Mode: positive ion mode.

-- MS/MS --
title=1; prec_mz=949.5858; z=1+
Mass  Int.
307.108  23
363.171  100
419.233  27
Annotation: Tentative composition C56H87O8P2+. Confidence 0.68. Retention 19.9 min.
Candidates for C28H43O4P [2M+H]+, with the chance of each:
bis(2,4-ditert-butylphenyl) hydrogen phosphate, CC(C)(C)c1ccc(OP(=O)(O)Oc2ccc(C(C)(C)C)cc2C(C)(C)C)c(C(C)(C)C)c1 (0.30)
none of these (0.70)

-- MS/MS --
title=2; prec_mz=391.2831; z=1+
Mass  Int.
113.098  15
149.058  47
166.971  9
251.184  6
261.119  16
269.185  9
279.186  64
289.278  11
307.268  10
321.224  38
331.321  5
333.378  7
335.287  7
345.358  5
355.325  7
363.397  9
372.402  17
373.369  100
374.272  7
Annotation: Tentative composition C24H39O4+. This scan alone may not settle the call. Much of the strong signal is not assigned to this ion. Retention 20.5 min.

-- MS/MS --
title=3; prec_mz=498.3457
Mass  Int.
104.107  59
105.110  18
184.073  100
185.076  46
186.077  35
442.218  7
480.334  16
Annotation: Composition C24H51NO7P+; not identified further. The selected precursor is its M+2 isotope peak. Confidence 0.91. Retention 20.7 min.

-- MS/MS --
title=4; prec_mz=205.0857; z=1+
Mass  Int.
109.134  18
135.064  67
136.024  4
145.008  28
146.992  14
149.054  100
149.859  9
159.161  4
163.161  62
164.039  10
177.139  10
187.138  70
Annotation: Composition C12H13O3+; not identified further. This scan alone may not settle the call. Much of the strong signal is not assigned to this ion. Retention 20.7 min.

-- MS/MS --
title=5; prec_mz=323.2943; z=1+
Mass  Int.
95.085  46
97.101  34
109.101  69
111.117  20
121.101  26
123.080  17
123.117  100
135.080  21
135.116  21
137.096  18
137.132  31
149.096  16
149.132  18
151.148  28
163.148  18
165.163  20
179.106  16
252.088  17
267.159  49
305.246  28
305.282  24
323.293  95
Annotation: Main product ions: 151.148 C11H19+, 137.132 C10H17+, 123.117 C9H15+, 109.101 C8H13+, 97.101 C7H13+, 95.085 C7H11+. Tentative composition C21H39O2+. Confidence 0.79. Retention 19.8 min.

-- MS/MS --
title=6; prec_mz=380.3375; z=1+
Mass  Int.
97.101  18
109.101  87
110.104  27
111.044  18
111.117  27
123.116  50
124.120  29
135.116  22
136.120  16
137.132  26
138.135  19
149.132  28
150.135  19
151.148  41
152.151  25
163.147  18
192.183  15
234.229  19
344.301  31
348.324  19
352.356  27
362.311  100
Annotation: Fragments with one fitting formula: 151.148 C11H19+, 123.116 C9H15+, 109.101 C8H13+. Retention 21.1 min.

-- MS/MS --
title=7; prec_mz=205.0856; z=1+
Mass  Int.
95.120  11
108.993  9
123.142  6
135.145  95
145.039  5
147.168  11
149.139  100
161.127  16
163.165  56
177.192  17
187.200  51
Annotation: Composition C12H13O3+; not identified further. This scan alone may not settle the call. Much of the strong signal is not assigned to this ion. Retention 19.6 min.

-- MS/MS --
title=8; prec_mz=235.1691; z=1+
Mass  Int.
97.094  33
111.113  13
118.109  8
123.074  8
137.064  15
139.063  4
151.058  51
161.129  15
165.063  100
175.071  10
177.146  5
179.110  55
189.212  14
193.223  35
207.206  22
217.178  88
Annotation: Composition C15H23O2+; not identified further. This scan alone may not settle the call. Much of the strong signal is not assigned to this ion. Retention 20.2 min.

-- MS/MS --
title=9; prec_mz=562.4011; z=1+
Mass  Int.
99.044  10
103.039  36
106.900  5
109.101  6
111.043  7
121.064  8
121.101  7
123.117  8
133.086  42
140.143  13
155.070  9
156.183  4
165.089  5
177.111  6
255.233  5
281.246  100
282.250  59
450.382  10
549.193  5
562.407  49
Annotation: Fragments with one fitting formula: 140.143 C9H18N+, 123.117 C9H15+, 103.039 C4H7O3+. Retention 19.6 min.

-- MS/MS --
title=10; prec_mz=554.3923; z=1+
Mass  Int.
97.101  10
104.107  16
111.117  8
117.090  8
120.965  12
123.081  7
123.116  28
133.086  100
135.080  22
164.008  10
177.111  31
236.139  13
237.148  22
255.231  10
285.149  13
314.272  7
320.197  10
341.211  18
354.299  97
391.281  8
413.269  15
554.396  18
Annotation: Fragments with one fitting formula: 123.116 C9H15+, 104.107 C5H14NO+, 97.101 C7H13+. Possible markers: 104.107 (choline). Retention 20.8 min.

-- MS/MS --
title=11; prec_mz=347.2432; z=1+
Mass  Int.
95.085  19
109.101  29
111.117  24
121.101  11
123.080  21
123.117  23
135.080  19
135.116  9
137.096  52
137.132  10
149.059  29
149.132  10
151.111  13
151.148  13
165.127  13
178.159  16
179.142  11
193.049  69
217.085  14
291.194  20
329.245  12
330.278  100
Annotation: Fragments with one fitting formula: 123.117 C9H15+, 111.117 C8H15+, 109.101 C8H13+. Retention 21.0 min.

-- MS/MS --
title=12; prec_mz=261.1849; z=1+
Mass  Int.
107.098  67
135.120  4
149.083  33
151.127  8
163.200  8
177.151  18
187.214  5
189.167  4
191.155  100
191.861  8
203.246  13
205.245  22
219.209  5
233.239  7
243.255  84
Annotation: Composition C17H25O2+; not identified further. This scan alone may not settle the call. Much of the strong signal is not assigned to this ion. Retention 19.3 min.

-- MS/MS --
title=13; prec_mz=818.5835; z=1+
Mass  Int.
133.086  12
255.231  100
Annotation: Peaks explained: 255.231 C16H31O2+, 133.086 C6H13O3+. Tentatively CCCCCCCCCCCCCC(=O)OCCOCCOCCOCCOCCOCCOCCOCCOCCOCCOCCOCCOCCO or a related isomer (C40H80O15, [M+NH4]+). Confidence 0.52. Retention 19.9 min.
Candidates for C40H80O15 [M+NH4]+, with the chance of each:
CCCCCCCCCCCCCC(=O)OCCOCCOCCOCCOCCOCCOCCOCCOCCOCCOCCOCCOCCO (0.45)
none of these (0.55)

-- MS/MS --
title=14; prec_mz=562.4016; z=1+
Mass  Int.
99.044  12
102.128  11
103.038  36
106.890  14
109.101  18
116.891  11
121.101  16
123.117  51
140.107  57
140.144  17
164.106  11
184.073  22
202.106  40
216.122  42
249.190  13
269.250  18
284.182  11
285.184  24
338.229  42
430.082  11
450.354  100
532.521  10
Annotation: Fragments with one fitting formula: 123.117 C9H15+, 109.101 C8H13+, 103.038 C4H7O3+. Retention 21.1 min.

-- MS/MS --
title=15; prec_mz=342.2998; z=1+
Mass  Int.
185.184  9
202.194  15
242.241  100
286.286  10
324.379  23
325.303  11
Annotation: Composition C20H40NO3+; not identified further. This scan alone may not settle the call. Much of the strong signal is not assigned to this ion. Retention 20.6 min.

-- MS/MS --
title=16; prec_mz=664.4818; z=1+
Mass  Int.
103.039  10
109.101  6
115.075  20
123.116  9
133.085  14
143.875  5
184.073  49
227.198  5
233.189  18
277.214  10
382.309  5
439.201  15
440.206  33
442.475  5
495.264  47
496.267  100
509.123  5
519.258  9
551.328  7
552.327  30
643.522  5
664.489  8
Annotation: Fragments with one fitting formula: 123.116 C9H15+, 109.101 C8H13+, 103.039 C4H7O3+. Retention 20.1 min.

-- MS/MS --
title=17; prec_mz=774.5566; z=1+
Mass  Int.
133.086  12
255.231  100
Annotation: Peaks explained: 255.231 C16H31O2+, 133.086 C6H13O3+. Tentatively CCCCCCCCCCCCCC(=O)OCCOCCOCCOCCOCCOCCOCCOCCOCCOCCOCCOCCO or a related isomer (C38H76O14, [M+NH4]+). Confidence 0.51. Retention 20.1 min.
Candidates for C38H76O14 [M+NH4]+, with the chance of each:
CCCCCCCCCCCCCC(=O)OCCOCCOCCOCCOCCOCCOCCOCCOCCOCCOCCOCCO (0.33)
none of these (0.67)

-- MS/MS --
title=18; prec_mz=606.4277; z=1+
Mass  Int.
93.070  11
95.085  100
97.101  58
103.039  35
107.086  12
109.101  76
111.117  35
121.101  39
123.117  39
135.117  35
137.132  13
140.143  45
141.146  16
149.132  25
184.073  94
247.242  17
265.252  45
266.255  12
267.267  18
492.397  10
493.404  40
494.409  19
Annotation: Candidate ion formulas, none certain: C35H61NO5P+ (score 0.09, explains 94%). Fragments with one fitting formula: 109.101 C8H13+, 97.101 C7H13+, 95.085 C7H11+. Retention 20.0 min.

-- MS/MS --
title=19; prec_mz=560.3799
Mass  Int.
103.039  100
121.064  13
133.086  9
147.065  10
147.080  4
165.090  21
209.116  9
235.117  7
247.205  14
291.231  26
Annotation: Peaks explained: 291.231 C19H31O2+, 247.205 C17H27O+, 165.090 C10H13O2+, 147.065 C6H11O4+, 121.064 C8H9O+, 103.039 C4H7O3+. Tentatively CCCCCCCCCc1ccc(OCCOCCOCCOCCOCCOCCOCC(=O)O)cc1 or a related isomer (C29H50O9, [M+NH4]+). Confidence 0.50. Retention 20.1 min.
Candidates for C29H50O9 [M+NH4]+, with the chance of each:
CCCCCCCCCc1ccc(OCCOCCOCCOCCOCCOCCOCC(=O)O)cc1 (0.10)
CCC(C)CCC(CC)c1ccc(OCCOCCOCCOCCOCCOCCOCC(=O)O)cc1 (0.06)
none of these (0.84)

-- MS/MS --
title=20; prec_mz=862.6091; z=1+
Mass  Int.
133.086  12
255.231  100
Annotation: Fragment formulas: 255.231 C16H31O2+, 133.086 C6H13O3+. Tentatively CCCCCCCCCCCCCC(=O)OCCOCCOCCOCCOCCOCCOCCOCCOCCOCCOCCOCCOCCOCCO or a related isomer (C42H84O16, [M+NH4]+). Class: Fatty Acyls. Confidence 0.52. Retention 19.7 min.
Candidates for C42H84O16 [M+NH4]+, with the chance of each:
CCCCCCCCCCCCCC(=O)OCCOCCOCCOCCOCCOCCOCCOCCOCCOCCOCCOCCOCCOCCO (0.48)
none of these (0.52)

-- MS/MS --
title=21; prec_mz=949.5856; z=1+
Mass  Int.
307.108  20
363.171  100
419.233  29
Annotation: Tentative composition C56H87O8P2+. Confidence 0.68. Retention 21.2 min.
Candidates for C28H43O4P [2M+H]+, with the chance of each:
bis(2,4-ditert-butylphenyl) hydrogen phosphate, CC(C)(C)c1ccc(OP(=O)(O)Oc2ccc(C(C)(C)C)cc2C(C)(C)C)c(C(C)(C)C)c1 (0.30)
none of these (0.70)

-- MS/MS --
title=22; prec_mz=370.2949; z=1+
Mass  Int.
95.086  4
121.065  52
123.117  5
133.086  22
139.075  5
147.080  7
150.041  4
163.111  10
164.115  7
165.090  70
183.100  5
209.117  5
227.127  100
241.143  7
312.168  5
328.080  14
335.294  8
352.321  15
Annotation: Fragments: 227.127 C12H19O4+, 165.090 C10H13O2+, 121.065 C8H9O+. Ion C21H40NO4+, likely [M+NH4]+ of C21H36O4; structure open. Confidence 0.86. Retention 19.3 min.

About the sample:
Source: Homo sapiens
Acquired on: LTQ Orbitrap Velos
Run details: time: 36 h; treatment: icMERS-CoV infection; material: primary lung fibroblasts; method: lipidomics LC-MS/MS, HSST3 column, positive mode
Dataset: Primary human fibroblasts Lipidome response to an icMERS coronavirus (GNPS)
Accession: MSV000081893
